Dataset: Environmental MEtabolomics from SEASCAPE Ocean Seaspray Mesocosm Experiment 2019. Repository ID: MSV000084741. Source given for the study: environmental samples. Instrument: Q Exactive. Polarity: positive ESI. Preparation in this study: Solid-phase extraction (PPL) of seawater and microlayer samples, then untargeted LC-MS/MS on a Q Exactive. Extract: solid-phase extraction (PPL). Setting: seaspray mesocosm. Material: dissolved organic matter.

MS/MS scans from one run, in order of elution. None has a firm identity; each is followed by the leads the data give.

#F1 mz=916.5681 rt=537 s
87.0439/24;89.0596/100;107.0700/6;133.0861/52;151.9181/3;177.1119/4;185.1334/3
Likely OCCOCCOCCOCCOCCOCCOCCOCCOCCOCCOCCOCCOCCOCCOCCOCCOCCOCCOCCOCCO (C40H82O21, [M+NH4]+). Class: Organooxygen compounds. Confidence 0.77.
Chance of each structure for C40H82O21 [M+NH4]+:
  OCCOCCOCCOCCOCCOCCOCCOCCOCCOCCOCCOCCOCCOCCOCCOCCOCCOCCOCCOCCO 0.77
  other 0.23
Peaks:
  87.0439: C4H7O2+
  89.0596: C4H9O2+
  107.0700: C4H11O3+
  133.0861: C6H13O3+
  177.1119: C8H17O4+

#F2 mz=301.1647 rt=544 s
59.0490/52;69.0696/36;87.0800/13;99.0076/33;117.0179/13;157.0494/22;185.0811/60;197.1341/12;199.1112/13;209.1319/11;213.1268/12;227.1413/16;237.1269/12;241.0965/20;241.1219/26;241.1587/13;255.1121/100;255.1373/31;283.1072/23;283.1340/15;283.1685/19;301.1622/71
Low-mass fragments fit 157.0494 C7H9O4+, 117.0179 C4H5O4+, 99.0076 C4H3O3+, 87.0800 C5H11O+, 69.0696 C5H9+, 59.0490 C3H7O+.

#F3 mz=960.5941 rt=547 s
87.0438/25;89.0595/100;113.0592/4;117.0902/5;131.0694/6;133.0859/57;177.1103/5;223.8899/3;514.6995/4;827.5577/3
Likely OCCOCCOCCOCCOCCOCCOCCOCCOCCOCCOCCOCCOCCOCCOCCOCCOCCOCCOCCOCCOCCO (C42H86O22, [M+NH4]+). Class: Organooxygen compounds. Confidence 0.77.
Chance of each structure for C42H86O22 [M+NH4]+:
  OCCOCCOCCOCCOCCOCCOCCOCCOCCOCCOCCOCCOCCOCCOCCOCCOCCOCCOCCOCCOCCO 0.77
  other 0.23
Peaks:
  87.0438: C4H7O2+
  89.0595: C4H9O2+
  113.0592: C6H9O2+
  117.0902: C6H13O2+
  131.0694: C6H11O3+
  133.0859: C6H13O3+

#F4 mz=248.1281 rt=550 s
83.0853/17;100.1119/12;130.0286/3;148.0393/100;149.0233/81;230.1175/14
Likely 2-(cyclohexylcarbamoyl)benzoic acid, O=C(O)c1ccccc1C(=O)NC1CCCCC1 (C14H17NO3, [M+H]+). Confidence 0.76.
Chance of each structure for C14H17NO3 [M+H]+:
  2-(cyclohexylcarbamoyl)benzoic acid, O=C(O)c1ccccc1C(=O)NC1CCCCC1 0.76
  other 0.24
Peaks:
  83.0853: C6H11+ loss of C8H7NO3
  100.1119: C6H14N+ loss of C8H4O3
  148.0393: C8H6NO2+ loss of C6H12O
  149.0233: C8H5O3+ loss of C6H13N
  230.1175: C14H16NO2+ loss of H2O

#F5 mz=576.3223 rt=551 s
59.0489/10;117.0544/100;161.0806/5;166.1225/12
Tentatively COC(=O)COCCOCCOCCOCCOCCOCCOCCOCCOCCOCC(=O)OC (C24H46O14, [M+NH4]+). Class: Carboxylic acids and derivatives. Confidence 0.57.
Chance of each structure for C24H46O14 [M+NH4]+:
  COC(=O)COCCOCCOCCOCCOCCOCCOCCOCCOCCOCC(=O)OC 0.57
  O=C(O)CCOCCOCCOCCOCCOCCOCCOCCOCCOCCOCCC(=O)O 0.08
  other 0.35
Peaks:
  59.0489: C3H7O+
  117.0544: C5H9O3+
  161.0806: C7H13O4+
  166.1225: C10H16NO+

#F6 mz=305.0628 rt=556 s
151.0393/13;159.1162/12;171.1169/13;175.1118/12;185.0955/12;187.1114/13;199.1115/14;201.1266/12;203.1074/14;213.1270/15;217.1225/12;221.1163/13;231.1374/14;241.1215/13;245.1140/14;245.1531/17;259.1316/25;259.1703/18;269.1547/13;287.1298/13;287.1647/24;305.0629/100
Ion formula probably C13H14NaO7+. Another ion of the same compound would help confirm this.

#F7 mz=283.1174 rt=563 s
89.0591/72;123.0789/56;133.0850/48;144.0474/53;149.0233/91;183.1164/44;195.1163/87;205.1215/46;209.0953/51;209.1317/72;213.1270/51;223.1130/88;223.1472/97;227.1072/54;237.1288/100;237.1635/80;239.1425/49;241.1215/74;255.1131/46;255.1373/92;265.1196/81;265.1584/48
Ion formula probably C14H19O6+. A better scan would help confirm this.

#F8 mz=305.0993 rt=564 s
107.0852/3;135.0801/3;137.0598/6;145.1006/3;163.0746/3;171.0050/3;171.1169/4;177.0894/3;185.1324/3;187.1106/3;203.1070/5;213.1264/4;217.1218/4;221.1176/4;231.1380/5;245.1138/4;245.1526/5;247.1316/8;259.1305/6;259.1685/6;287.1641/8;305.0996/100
Ion formula probably C14H18NaO6+. A better scan would help confirm this.

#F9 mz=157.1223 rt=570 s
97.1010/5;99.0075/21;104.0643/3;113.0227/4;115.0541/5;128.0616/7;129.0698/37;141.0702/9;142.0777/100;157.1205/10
C9H17O2+; most likely C9H16O2 as [M+H]+. No structure assigned.

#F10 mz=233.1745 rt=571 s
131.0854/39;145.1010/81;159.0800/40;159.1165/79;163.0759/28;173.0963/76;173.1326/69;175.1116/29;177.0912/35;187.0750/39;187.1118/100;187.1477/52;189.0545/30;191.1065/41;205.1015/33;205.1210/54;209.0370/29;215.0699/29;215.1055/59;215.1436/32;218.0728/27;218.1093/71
Not annotated.

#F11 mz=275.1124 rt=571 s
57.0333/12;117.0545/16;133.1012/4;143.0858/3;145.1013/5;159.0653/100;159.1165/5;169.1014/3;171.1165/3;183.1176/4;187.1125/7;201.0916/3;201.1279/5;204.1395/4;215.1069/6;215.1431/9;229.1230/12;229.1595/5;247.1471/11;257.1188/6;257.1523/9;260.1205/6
Ion formula probably C12H19O7+. Confidence 0.57.
Chance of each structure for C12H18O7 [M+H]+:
  2,3-diacetyloxypropyl 4-oxopentanoate, CC(=O)CCC(=O)OCC(COC(C)=O)OC(C)=O 0.09
  CC(=O)CCC(=O)OC(COC(C)=O)COC(C)=O (in silico) 0.08
  other 0.83
Peaks:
  57.0333: C3H5O+
  117.0545: C5H9O3+ loss of C7H10O4
  145.1013: C11H13+ loss of CH6O7
  159.0653: C7H11O4+ loss of C5H8O3

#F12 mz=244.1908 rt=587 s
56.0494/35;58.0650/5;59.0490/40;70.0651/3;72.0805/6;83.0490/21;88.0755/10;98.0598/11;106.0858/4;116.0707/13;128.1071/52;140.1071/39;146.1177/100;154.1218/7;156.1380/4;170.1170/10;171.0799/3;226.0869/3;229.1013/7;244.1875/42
Tentatively CC(C)(O)CON1C(C)(C)CC(=O)CC1(C)C (C13H25NO3, [M+H]+). Confidence 0.63.
Chance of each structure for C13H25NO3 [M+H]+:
  CC(C)(O)CON1C(C)(C)CC(=O)CC1(C)C 0.63
  CC(C)(O)CON1CCC(=O)C(C)(C)C1(C)C 0.07
  other 0.30
Peaks:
  56.0494: C3H6N+ loss of C10H20O3
  58.0650: C3H8N+ loss of C10H18O3
  59.0490: C3H7O+ loss of C10H19NO2
  72.0805: C4H10N+ loss of C9H16O3
  83.0490: C5H7O+ loss of C8H19NO2
  88.0755: C4H10NO+ loss of C9H16O2
  98.0598: C5H8NO+ loss of C8H18O2
  106.0858: C4H12NO2+ loss of C9H14O
  116.0707: C5H10NO2+ loss of C8H16O
  128.1071: C7H14NO+ loss of C6H12O2
  140.1071: C8H14NO+ loss of C5H12O2
  146.1177: C7H16NO2+ loss of C6H10O
  154.1218: C9H16NO+ loss of C4H10O2
  170.1170: C9H16NO2+ loss of C4H10O
  244.1875: precursor

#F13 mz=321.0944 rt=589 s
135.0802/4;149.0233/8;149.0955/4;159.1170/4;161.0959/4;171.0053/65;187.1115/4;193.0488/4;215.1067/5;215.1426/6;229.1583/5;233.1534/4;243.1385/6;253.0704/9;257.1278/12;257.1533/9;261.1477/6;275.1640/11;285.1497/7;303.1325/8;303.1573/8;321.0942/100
Low-mass fragments fit 149.0955 C10H13O+, 135.0802 C9H11O+.

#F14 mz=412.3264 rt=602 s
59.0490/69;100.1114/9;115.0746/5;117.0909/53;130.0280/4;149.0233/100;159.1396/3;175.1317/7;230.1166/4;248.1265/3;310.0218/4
C20H46NO7+; most likely C20H42O7 as [M+NH4]+. No structure assigned. Class: Organooxygen compounds. Confidence 0.83.
Chance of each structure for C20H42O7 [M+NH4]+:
  CCOC(C)COC(C)COC(C)COC(C)COC(C)COC(C)CO 0.30
  CCOCC(C)OCC(C)OCC(C)OCC(C)OCC(C)OCC(C)O 0.30
  other 0.40
Peaks:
  59.0490: C3H7O+
  115.0746: C6H11O2+
  117.0909: C6H13O2+
  175.1317: C9H19O3+

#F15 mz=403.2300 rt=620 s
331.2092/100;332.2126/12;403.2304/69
C18H36NaO8+; most likely C18H36O8 as [M+Na]+. No structure assigned. Confidence 0.85.
Chance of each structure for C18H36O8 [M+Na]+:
  CC(O)COC(C)COC(C)COC(C)COC(C)COCCC(=O)O 0.30
  CCC(C)COCCOCCOCCOCCOCCOCCC(=O)O 0.12
  CC(O)COC(C)COC(C)COC(C)COC(C)COC(C)C(=O)O (in silico) 0.03
  other 0.55
Peaks:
  331.2092: C15H32NaO6+ loss of C3H4O2
  403.2304: precursor

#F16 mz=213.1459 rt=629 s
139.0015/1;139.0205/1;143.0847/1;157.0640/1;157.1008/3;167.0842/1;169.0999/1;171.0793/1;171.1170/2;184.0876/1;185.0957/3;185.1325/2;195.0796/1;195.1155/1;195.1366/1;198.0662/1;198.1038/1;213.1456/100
No annotation.

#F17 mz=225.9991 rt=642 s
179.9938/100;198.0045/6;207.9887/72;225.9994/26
Likely 2-(1,3-benzothiazol-2-ylsulfanyl)acetic acid, O=C(O)CSc1nc2ccccc2s1 (C9H7NO2S2, [M+H]+). Class: Benzothiazoles. Confidence 0.79.
Chance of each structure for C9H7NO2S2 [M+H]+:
  2-(1,3-benzothiazol-2-ylsulfanyl)acetic acid, O=C(O)CSc1nc2ccccc2s1 0.79
  other 0.21
Peaks:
  179.9938: C8H6NS2+ loss of CH2O2
  198.0045: C8H8NOS2+ loss of CO
  207.9887: C9H6NOS2+ loss of H2O
  225.9994: precursor

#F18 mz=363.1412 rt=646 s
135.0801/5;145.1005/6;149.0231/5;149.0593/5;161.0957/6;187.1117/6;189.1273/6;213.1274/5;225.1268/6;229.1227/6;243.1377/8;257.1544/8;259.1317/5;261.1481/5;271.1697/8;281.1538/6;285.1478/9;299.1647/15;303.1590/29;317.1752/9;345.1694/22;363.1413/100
C17H24NaO7+; most likely C17H24O7 as [M+Na]+. No structure assigned. Another ion of the same compound would help confirm this. Confidence 0.89.
Peaks:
  135.0801: C9H11O+
  145.1005: C11H13+
  149.0231: C8H5O3+
  149.0593: C9H9O2+
  161.0957: C11H13O+
  187.1117: C13H15O+ loss of C4H9NaO6
  189.1273: C13H17O+ loss of C4H7NaO6
  213.1274: C15H17O+ loss of C2H7NaO6
  225.1268: C16H17O+ loss of CH7NaO6
  229.1227: C15H17O2+ loss of C2H7NaO5
  243.1377: C16H19O2+ loss of CH5NaO5
  259.1317: C16H19O3+ loss of CH5NaO4
  261.1481: C16H21O3+ loss of CH3NaO4
  363.1413: precursor

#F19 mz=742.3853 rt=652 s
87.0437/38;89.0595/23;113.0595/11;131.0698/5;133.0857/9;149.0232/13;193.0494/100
C33H60NO17+; most likely C33H56O17 as [M+NH4]+. No structure assigned. Confidence 0.83.
Peaks:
  87.0437: C4H7O2+
  89.0595: C4H9O2+
  113.0595: C6H9O2+
  131.0698: C6H11O3+
  133.0857: C6H13O3+
  149.0232: C8H5O3+
  193.0494: C10H9O4+

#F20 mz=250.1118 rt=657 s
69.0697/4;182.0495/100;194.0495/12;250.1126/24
Likely N-(3-methylbut-2-enyl)-2-methylsulfanyl-7H-purin-6-amine, CSc1nc(NCC=C(C)C)c2[nH]cnc2n1 (C11H15N5S, [M+H]+). Confidence 0.75.
Chance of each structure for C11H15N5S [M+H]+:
  N-(3-methylbut-2-enyl)-2-methylsulfanyl-7H-purin-6-amine, CSc1nc(NCC=C(C)C)c2[nH]cnc2n1 0.75
  other 0.25
Peaks:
  182.0495: C6H8N5S+ loss of C5H8
  194.0495: C7H8N5S+ loss of C4H8
  250.1126: precursor

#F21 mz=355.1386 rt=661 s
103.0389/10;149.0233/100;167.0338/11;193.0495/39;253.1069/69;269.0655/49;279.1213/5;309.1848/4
C17H23O8+; most likely C17H22O8 as [M+H]+. No structure assigned. Class: Benzene and substituted derivatives. Confidence 0.88.
Peaks:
  103.0389: C4H7O3+
  149.0233: C8H5O3+
  167.0338: C8H7O4+ loss of C9H16O4
  193.0495: C10H9O4+ loss of C7H14O4
  253.1069: C13H17O5+ loss of C4H6O3
  269.0655: C12H13O7+ loss of C5H10O
  279.1213: C15H19O5+ loss of C2H4O3

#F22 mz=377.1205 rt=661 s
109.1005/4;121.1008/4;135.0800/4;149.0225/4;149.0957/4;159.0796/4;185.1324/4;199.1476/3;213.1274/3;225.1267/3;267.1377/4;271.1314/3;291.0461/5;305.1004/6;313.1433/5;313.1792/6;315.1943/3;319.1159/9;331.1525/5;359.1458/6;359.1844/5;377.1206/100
C17H22NaO8+; most likely C17H22O8 as [M+Na]+. No structure assigned. Confidence 0.74.
Peaks:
  109.1005: C8H13+
  121.1008: C9H13+
  135.0800: C9H11O+
  149.0225: C8H5O3+
  149.0957: C10H13O+
  159.0796: C11H11O+
  185.1324: C14H17+ loss of C3H5NaO8
  213.1274: C15H17O+ loss of C2H5NaO7
  225.1267: C16H17O+ loss of CH5NaO7
  377.1206: precursor
